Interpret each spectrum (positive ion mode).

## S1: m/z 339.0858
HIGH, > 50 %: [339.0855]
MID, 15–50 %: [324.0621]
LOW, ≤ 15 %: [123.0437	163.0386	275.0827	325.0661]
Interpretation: C19H15O6+; most likely C19H14O6 as [M+H]+. No structure assigned. Confidence 0.71. Observed at 8.3 min.
Peak assignments: 339.0855 C19H15O6+ precursor | 324.0621 C18H12O6+• | 123.0437 C7H7O2+

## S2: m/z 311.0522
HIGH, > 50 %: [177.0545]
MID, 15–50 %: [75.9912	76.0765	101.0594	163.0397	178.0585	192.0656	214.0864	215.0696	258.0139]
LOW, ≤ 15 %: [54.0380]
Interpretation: Best ion formula, uncertain: C15H12NaO6+. Confidence 0.64. Observed at 8.3 min.
Peak assignments: 258.0139 C11H7NaO6+• | 215.0696 C13H11O3+ (loss of C2HNaO3) | 177.0545 C10H9O3+ | 163.0397 C9H7O3+

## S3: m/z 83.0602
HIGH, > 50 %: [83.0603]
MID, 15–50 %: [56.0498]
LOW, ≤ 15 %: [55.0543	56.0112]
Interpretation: [M+H]+ of C4H6N2, probably Fomepizole, Cc1cn[nH]c1. Confidence 0.70. Observed at 8.4 min.
Peak assignments: 83.0603 C4H7N2+ precursor | 56.0498 C3H6N+ (loss of HCN)
Chance of each structure for C4H6N2 [M+H]+: Fomepizole, Cc1cn[nH]c1 0.70 | 4-methylimidazole, Cc1cnc[nH]1 0.07 | not listed 0.23

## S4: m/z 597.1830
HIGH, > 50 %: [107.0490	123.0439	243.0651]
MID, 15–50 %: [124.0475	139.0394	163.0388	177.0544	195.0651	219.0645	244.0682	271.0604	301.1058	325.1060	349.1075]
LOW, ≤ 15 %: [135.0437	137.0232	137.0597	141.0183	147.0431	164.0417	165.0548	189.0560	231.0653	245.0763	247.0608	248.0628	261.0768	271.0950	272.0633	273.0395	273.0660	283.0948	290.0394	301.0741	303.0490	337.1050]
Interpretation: Low-mass fragments fit 139.0394 C7H7O3+, 123.0439 C7H7O2+, 107.0490 C7H7O+. Observed at 8.4 min.

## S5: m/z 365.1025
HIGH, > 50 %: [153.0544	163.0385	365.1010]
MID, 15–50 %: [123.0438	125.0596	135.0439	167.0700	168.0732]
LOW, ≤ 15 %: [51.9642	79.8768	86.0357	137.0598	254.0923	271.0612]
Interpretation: Low-mass fragments fit 153.0544 C8H9O3+, 137.0598 C8H9O2+, 125.0596 C7H9O2+, 123.0438 C7H7O2+. Observed at 8.4 min.

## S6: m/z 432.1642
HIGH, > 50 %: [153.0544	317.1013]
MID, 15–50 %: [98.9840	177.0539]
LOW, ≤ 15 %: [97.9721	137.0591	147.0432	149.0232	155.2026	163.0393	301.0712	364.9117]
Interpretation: Low-mass fragments fit 153.0544 C8H9O3+. Observed at 8.4 min.

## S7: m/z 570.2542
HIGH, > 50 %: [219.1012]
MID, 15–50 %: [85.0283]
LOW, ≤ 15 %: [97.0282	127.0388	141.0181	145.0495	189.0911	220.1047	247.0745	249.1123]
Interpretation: [M+NH4]+ of C27H36O12; a weak lead is 5'-Methoxyisolariciresinol 3alpha-O-beta-glucopyranoside, COc1cc2c(cc1O)C(c1cc(OC)c(O)c(OC)c1)C(COC1OC(CO)C(O)C(O)C1O)C(CO)C2 or something close to it. Confidence 0.51. Observed at 8.5 min.
Peak assignments: 249.1123 C14H17O4+ | 219.1012 C13H15O3+ | 189.0911 C12H13O2+ | 145.0495 C6H9O4+ | 141.0181 C6H5O4+ | 127.0388 C6H7O3+ | 97.0282 C5H5O2+ | 85.0283 C4H5O2+
Chance of each structure for C27H36O12 [M+NH4]+: 5'-Methoxyisolariciresinol 3alpha-O-beta-glucopyranoside, COc1cc2c(cc1O)C(c1cc(OC)c(O)c(OC)c1)C(COC1OC(CO)C(O)C(O)C1O)C(CO)C2 0.10 | not listed 0.90

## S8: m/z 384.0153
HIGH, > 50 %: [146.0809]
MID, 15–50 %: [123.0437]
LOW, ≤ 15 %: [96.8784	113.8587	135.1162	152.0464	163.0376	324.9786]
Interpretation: Low-mass fragments fit 146.0809 C6H12NO3+, 135.1162 C10H15+, 123.0437 C7H7O2+. Observed at 8.5 min.

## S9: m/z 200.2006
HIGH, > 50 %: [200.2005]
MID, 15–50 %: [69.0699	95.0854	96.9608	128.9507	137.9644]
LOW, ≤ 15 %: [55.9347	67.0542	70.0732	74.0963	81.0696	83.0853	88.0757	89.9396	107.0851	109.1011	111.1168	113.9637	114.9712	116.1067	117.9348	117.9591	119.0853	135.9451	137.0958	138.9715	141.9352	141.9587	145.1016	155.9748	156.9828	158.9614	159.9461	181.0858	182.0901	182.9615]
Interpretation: The ion is C12H26NO+. This scan alone may not settle the call. Observed at 8.5 min.

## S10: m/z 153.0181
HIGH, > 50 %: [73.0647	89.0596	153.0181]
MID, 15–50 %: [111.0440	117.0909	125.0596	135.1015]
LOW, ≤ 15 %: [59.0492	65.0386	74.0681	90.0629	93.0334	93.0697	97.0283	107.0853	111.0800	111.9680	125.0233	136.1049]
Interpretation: Best ion formula, uncertain: C7H5O4+. Some main peaks are unassigned, so the spectrum may be mixed. Observed at 8.6 min.

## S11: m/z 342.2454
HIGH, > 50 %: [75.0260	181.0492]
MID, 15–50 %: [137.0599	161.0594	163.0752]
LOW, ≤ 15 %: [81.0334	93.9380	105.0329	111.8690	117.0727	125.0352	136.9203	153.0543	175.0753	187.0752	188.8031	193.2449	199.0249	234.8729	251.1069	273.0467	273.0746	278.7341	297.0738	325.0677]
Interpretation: Low-mass fragments fit 137.0599 C8H9O2+, 81.0334 C5H5O+. Observed at 8.6 min.

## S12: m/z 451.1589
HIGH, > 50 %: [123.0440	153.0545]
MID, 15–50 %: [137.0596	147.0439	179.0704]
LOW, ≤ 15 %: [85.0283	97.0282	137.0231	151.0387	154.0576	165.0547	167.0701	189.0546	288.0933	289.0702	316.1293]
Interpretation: Best ion formula, uncertain: C22H27O10+. Confidence 0.80. Observed at 8.7 min.
Peak assignments: 189.0546 C11H9O3+ | 179.0704 C10H11O3+ | 165.0547 C9H9O3+ | 153.0545 C8H9O3+ | 147.0439 C9H7O2+ | 137.0596 C8H9O2+ | 123.0440 C7H7O2+ | 85.0283 C4H5O2+

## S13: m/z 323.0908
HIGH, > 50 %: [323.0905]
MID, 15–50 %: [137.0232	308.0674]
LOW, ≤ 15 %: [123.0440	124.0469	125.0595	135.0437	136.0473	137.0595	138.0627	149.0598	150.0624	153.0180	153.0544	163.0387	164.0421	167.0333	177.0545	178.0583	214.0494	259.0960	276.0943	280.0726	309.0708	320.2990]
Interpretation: Best ion formula, uncertain: C19H15O5+. Confidence 0.76. Observed at 8.7 min.
Peak assignments: 323.0905 C19H15O5+ precursor | 308.0674 C18H12O5+• | 177.0545 C10H9O3+ | 163.0387 C9H7O3+ | 153.0544 C8H9O3+ | 153.0180 C7H5O4+ | 149.0598 C9H9O2+ | 137.0595 C8H9O2+ | 137.0232 C7H5O3+ | 135.0437 C8H7O2+ | 123.0440 C7H7O2+

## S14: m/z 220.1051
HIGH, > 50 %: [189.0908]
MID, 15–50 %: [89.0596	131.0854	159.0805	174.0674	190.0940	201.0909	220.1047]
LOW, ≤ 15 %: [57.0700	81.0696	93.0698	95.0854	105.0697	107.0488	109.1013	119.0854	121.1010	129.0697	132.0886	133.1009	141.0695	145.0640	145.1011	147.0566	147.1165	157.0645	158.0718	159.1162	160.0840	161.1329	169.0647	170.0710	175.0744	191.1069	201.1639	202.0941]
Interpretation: Best ion formula, uncertain: C13H15O3+. The selected precursor is its M+1 isotope peak. Confidence 0.51. Observed at 8.7 min.

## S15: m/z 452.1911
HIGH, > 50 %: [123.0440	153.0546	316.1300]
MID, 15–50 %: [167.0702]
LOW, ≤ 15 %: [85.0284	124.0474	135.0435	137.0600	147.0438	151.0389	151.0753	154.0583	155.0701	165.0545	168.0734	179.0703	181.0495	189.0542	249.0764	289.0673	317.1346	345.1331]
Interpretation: Best ion formula, uncertain: C22H30NO9+. Confidence 0.58. Observed at 8.7 min.
Peak assignments: 345.1331 C19H21O6+ | 316.1300 C18H20O5+• | 189.0542 C11H9O3+ | 179.0703 C10H11O3+ | 167.0702 C9H11O3+ | 153.0546 C8H9O3+ | 151.0389 C8H7O3+ | 147.0438 C9H7O2+ | 137.0600 C8H9O2+ | 123.0440 C7H7O2+ | 85.0284 C4H5O2+

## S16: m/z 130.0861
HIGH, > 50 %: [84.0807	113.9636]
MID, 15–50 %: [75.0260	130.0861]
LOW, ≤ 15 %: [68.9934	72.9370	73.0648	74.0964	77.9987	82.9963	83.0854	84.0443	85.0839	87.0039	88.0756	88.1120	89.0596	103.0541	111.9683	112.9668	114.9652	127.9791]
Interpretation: C6H12NO2+; most likely C6H11NO2 as [M+H]+. No structure assigned. Observed at 8.7 min.

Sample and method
Listed for the study as a whole: Bacteria, Fungi
Mass spectrometer: Q Exactive Plus
Study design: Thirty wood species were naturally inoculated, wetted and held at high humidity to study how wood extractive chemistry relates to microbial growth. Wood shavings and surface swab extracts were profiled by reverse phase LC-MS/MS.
Method: reverse phase LC-MS/MS, Q Exactive Plus
Material: wood shavings extract
Extract: 50% methanol soak
Study: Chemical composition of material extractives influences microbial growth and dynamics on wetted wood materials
